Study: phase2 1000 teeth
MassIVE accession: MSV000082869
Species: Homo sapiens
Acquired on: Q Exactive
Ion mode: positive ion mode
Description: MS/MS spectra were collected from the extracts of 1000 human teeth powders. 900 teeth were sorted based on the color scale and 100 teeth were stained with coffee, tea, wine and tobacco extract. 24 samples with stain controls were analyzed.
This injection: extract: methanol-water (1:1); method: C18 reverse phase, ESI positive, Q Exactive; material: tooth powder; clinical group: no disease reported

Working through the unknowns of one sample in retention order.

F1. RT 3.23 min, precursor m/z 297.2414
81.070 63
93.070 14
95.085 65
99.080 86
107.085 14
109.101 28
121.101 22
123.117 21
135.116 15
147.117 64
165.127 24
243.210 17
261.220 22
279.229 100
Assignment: The ion is C18H33O3+.
Peak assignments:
  81.070 C6H9+
  93.070 C7H9+
  95.085 C7H11+
  99.080 C6H11O+
  107.085 C8H11+
  109.101 C8H13+
  135.116 C10H15+
  147.117 C11H15+
  165.127 C11H17O+
  243.210 C18H27+ (3 H2O lost)
  261.220 C18H29O+ (2 H2O lost)

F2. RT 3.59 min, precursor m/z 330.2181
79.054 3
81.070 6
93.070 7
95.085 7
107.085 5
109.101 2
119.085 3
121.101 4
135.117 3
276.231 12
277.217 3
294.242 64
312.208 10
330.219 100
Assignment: Tentative formulas, best first: C18H33ClNO2+ (score 0.23, explains 100%). Losses from the precursor: H2O to 312.208, HCl to 294.242. Low-mass fragments fit 107.085 C8H11+, 95.085 C7H11+, 93.070 C7H9+, 81.070 C6H9+.

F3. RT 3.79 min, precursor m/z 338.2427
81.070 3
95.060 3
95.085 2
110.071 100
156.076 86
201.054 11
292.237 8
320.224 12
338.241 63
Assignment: Tentatively 2-(dodecanoylamino)-3-(1H-imidazol-5-yl)propanoic acid, CCCCCCCCCCCC(=O)NC(Cc1cnc[nH]1)C(=O)O or a related isomer (C18H31N3O3, [M+H]+).
Candidates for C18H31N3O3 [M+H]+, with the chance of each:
  0.60 2-(dodecanoylamino)-3-(1H-imidazol-5-yl)propanoic acid, CCCCCCCCCCCC(=O)NC(Cc1cnc[nH]1)C(=O)O
  0.40 not listed
Peak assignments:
  110.071 C5H8N3+
  156.076 C6H10N3O2+
  292.237 C17H30N3O+ (CH2O2 lost)
  338.241 precursor

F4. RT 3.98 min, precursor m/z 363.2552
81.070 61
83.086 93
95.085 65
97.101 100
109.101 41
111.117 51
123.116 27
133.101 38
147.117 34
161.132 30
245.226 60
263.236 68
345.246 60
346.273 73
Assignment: Losses from the precursor: H2O to 345.246. Low-mass fragments fit 161.132 C12H17+, 147.117 C11H15+, 133.101 C10H13+, 111.117 C8H15+, 109.101 C8H13+, 97.101 C7H13+, 95.085 C7H11+, 83.086 C6H11+, 81.070 C6H9+.

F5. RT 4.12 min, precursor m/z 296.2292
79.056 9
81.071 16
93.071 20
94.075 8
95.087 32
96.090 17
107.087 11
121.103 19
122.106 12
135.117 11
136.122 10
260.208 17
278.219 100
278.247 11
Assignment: The ion is C18H31O3+. What was isolated is the M+1 isotope of that ion.

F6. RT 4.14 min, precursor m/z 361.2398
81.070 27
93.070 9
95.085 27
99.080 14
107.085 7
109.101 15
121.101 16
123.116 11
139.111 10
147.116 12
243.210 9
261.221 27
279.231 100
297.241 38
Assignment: Tentative formulas, best first: C19H37O4S+ (score 0.32, explains 100%). Low-mass fragments fit 147.116 C11H15+, 139.111 C9H15O+, 109.101 C8H13+, 107.085 C8H11+, 99.080 C6H11O+, 95.085 C7H11+, 93.070 C7H9+, 81.070 C6H9+.

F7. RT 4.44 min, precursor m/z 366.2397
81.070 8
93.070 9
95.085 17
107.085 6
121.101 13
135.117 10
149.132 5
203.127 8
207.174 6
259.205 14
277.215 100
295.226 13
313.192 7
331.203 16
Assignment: Losses from the precursor: H2O + NH3 to 331.203. Low-mass fragments fit 149.132 C11H17+, 135.117 C10H15+, 107.085 C8H11+, 95.085 C7H11+, 93.070 C7H9+, 81.070 C6H9+.

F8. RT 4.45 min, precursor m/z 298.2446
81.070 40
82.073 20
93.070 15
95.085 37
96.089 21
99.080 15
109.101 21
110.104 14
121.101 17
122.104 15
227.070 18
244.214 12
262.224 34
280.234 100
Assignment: The ion is C18H33O3+. What was isolated is the M+1 isotope of that ion.

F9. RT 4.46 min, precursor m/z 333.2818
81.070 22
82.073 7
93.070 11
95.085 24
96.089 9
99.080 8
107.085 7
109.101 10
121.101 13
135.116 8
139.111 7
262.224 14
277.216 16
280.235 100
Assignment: The ion is C18H38NO4+. What was isolated is the M+1 isotope of that ion.

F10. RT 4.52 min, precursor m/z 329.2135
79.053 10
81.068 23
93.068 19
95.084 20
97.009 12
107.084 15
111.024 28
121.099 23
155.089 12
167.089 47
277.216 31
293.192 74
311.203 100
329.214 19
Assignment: Best ion formula, uncertain: C18H33O3S+. This scan alone may not settle the call.
Peak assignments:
  155.089 C9H15S+
  167.089 C10H15S+
  277.216 C18H29O2+ (H4OS lost)
  293.192 C18H29OS+ (2 H2O lost)
  311.203 C18H31O2S+ (H2O lost)
  329.214 precursor

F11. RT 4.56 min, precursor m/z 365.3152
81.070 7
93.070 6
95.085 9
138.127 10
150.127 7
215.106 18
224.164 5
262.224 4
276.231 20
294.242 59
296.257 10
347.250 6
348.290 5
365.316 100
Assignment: Low-mass fragments fit 150.127 C10H16N+, 138.127 C9H16N+, 95.085 C7H11+, 93.070 C7H9+, 81.070 C6H9+.

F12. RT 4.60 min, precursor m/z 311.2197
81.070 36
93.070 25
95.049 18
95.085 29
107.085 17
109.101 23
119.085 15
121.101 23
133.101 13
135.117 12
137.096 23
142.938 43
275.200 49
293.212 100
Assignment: The ion is C18H31O4+.
Peak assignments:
  81.070 C6H9+
  93.070 C7H9+
  95.049 C6H7O+
  95.085 C7H11+
  107.085 C8H11+
  109.101 C8H13+
  119.085 C9H11+
  133.101 C10H13+
  135.117 C10H15+
  137.096 C9H13O+
  275.200 C18H27O2+ (2 H2O lost)

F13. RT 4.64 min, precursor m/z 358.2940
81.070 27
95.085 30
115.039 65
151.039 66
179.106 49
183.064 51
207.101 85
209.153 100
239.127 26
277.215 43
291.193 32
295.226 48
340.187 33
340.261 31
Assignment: The ion is C20H40NO4+. This scan alone may not settle the call.
Peak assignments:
  81.070 C6H9+
  95.085 C7H11+
  115.039 C5H7O3+
  179.106 C11H15O2+
  277.215 C18H29O2+ (C2H11NO2 lost)
  295.226 C18H31O3+ (C2H9NO lost)

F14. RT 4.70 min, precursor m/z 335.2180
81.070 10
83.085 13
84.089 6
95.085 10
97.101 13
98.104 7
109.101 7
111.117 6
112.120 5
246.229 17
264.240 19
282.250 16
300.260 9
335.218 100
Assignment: C18H32NaO4+; most likely C18H32O4 as [M+Na]+. No structure assigned.

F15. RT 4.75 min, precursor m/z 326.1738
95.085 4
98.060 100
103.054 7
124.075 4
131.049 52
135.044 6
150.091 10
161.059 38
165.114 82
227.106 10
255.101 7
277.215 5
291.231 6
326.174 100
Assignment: Tentatively O=C(C=CC=CCCC=Cc1ccc2c(c1)OCO2)N1CCCC1 (C20H23NO3, [M+H]+).
Candidates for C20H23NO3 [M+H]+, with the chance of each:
  0.70 O=C(C=CC=CCCC=Cc1ccc2c(c1)OCO2)N1CCCC1
  0.30 not listed
Peak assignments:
  95.085 C7H11+
  98.060 C5H8NO+
  103.054 C8H7+
  124.075 C7H10NO+
  131.049 C9H7O+
  135.044 C8H7O2+
  150.091 C9H12NO+
  161.059 C10H9O2+
  165.114 C10H15NO+•
  227.106 C15H15O2+ (C5H9NO lost)
  255.101 C16H15O3+ (C4H9N lost)
  326.174 precursor

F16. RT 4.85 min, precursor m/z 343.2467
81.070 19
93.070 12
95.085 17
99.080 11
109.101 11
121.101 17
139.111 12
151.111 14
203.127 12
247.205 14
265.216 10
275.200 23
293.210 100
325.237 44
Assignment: A weak lead: FA 18:2;O3 methyl ester, C19H34O5, [M+H]+.
Peak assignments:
  81.070 C6H9+
  93.070 C7H9+
  95.085 C7H11+
  99.080 C6H11O+
  109.101 C8H13+
  139.111 C9H15O+
  151.111 C10H15O+
  203.127 C10H19O4+
  247.205 C17H27O+ (C2H8O4 lost)
  265.216 C17H29O2+ (C2H6O3 lost)
  275.200 C18H27O2+ (CH8O3 lost)
  293.210 C18H29O3+ (CH6O2 lost)
  325.237 C19H33O4+ (H2O lost)

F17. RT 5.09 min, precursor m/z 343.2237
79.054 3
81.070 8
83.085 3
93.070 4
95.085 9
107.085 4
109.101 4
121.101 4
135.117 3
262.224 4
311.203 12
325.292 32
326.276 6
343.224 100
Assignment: Best ion formula, uncertain: C20H32NaO3+. Another ion of the same compound would help confirm this.

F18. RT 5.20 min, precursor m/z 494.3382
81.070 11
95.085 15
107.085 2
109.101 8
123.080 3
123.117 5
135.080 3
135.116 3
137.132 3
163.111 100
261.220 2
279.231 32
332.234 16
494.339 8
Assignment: Tentative formulas, best first: C28H49NO4P+ (score 0.57, explains 100%). If right, neutral C28H48NO4P, [M+H]+. Assuming C28H49NO4P+: assigned ions: 332.234 C17H35NO3P+, 163.111 C11H15O+, 109.101 C8H13+, 95.085 C7H11+, 81.070 C6H9+.

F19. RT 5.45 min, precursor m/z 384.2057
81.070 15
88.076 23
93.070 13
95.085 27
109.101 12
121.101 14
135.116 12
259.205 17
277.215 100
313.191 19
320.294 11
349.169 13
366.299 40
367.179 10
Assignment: Losses from the precursor: NH3 to 367.179, H2O + NH3 to 349.169. Low-mass fragments fit 135.116 C10H15+, 109.101 C8H13+, 95.085 C7H11+, 93.070 C7H9+, 88.076 C4H10NO+, 81.070 C6H9+.

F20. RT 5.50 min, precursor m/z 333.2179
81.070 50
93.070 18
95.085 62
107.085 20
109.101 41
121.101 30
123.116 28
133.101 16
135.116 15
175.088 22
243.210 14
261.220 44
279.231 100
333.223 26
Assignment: Best ion formula, uncertain: C19H34KO2+. Another ion of the same compound would help confirm this.
Peak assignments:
  81.070 C6H9+
  93.070 C7H9+
  95.085 C7H11+
  107.085 C8H11+
  109.101 C8H13+
  133.101 C10H13+
  135.116 C10H15+
  175.088 C10H16K+
  243.210 C18H27+ (CH7KO2 lost)
  261.220 C18H29O+ (CH5KO lost)
  279.231 C18H31O2+ (CH3K lost)

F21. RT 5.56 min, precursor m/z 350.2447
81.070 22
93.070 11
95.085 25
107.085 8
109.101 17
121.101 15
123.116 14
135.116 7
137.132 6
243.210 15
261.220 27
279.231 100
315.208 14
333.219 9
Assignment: Best ion formula, uncertain: C19H37KNO2+. Another ion of the same compound would help confirm this.
Peak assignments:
  81.070 C6H9+
  93.070 C7H9+
  95.085 C7H11+
  107.085 C8H11+
  109.101 C8H13+
  135.116 C10H15+
  137.132 C10H17+
  243.210 C18H27+
  261.220 C18H29O+ (CH8KNO lost)
  279.231 C18H31O2+ (CH6KN lost)
  315.208 C19H32KO+ (H2O + NH3 lost)
  333.219 C19H34KO2+ (NH3 lost)

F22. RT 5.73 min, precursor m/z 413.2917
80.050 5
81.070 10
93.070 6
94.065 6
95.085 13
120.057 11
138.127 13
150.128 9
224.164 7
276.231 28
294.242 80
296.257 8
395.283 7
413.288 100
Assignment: Tentative formulas, best first: C23H42ClN2O2+ (score 0.20, explains 97%). Low-mass fragments fit 150.128 C10H16N+, 138.127 C9H16N+, 95.085 C7H11+, 94.065 C6H8N+, 93.070 C7H9+, 81.070 C6H9+, 80.050 C5H6N+.

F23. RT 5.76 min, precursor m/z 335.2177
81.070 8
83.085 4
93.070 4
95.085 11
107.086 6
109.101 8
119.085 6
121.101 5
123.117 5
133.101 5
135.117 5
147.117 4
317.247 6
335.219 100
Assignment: C18H32NaO4+; most likely C18H32O4 as [M+Na]+. No structure assigned.
Peak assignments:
  81.070 C6H9+
  83.085 C6H11+
  93.070 C7H9+
  95.085 C7H11+
  107.086 C8H11+
  109.101 C8H13+
  119.085 C9H11+
  133.101 C10H13+
  135.117 C10H15+
  147.117 C11H15+
  335.219 precursor

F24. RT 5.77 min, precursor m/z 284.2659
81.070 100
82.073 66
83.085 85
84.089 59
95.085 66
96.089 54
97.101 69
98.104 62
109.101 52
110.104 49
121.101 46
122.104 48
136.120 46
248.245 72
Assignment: The ion is C18H35O2+. What was isolated is the M+1 isotope of that ion.

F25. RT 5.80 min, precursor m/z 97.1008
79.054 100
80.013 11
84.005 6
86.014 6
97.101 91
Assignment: Best ion formula, uncertain: C7H13+.

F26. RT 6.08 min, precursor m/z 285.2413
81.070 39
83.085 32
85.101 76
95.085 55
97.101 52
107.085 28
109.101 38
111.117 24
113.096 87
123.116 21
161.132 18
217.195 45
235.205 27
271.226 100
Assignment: C17H33O3+; most likely C17H32O3 as [M+H]+. No structure assigned.
Candidates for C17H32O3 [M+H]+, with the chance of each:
  0.10 methyl 12-oxohexadecanoate, CCCCC(=O)CCCCCCCCCCC(=O)OC
  0.03 methyl 11-oxohexadecanoate, CCCCCC(=O)CCCCCCCCCC(=O)OC
  0.87 not listed
Peak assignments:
  81.070 C6H9+
  83.085 C6H11+
  85.101 C6H13+
  95.085 C7H11+
  97.101 C7H13+
  107.085 C8H11+
  109.101 C8H13+
  111.117 C8H15+
  113.096 C7H13O+
  217.195 C16H25+ (CH8O3 lost)
  235.205 C16H27O+ (CH6O2 lost)
  271.226 C16H31O3+ (CH2 lost)

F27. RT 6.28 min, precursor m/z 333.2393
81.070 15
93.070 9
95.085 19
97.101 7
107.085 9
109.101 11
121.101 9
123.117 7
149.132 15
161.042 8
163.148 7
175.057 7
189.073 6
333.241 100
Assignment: A weak lead: FA 18:2;O methyl ester, C19H34O3, [M+Na]+. Another ion of the same compound would help confirm this.
Peak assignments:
  81.070 C6H9+
  93.070 C7H9+
  95.085 C7H11+
  97.101 C7H13+
  107.085 C8H11+
  109.101 C8H13+
  149.132 C11H17+
  163.148 C12H19+
  333.241 precursor

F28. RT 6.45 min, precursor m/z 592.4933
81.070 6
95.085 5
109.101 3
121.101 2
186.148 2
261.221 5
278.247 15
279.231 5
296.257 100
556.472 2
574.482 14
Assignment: Tentative formulas, best first: C36H66NO5+ (score 0.88, explains 100%). If right, neutral C36H65NO5, [M+H]+. Assuming C36H66NO5+: peaks explained: 574.482 C36H64NO4+, 296.257 C18H34NO2+, 279.231 C18H31O2+, 278.247 C18H32NO+, 261.221 C18H29O+, 95.085 C7H11+, 81.070 C6H9+. Losses from the precursor: H2O to 574.482.

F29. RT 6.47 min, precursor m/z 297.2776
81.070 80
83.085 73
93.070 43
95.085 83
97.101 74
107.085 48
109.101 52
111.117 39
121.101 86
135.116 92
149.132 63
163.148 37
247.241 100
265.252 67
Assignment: C19H37O2+; most likely C19H36O2 as [M+H]+. No structure assigned.
Peak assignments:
  81.070 C6H9+
  83.085 C6H11+
  93.070 C7H9+
  95.085 C7H11+
  97.101 C7H13+
  107.085 C8H11+
  109.101 C8H13+
  111.117 C8H15+
  135.116 C10H15+
  149.132 C11H17+
  163.148 C12H19+
  247.241 C18H31+ (CH6O2 lost)
  265.252 C18H33O+ (CH4O lost)
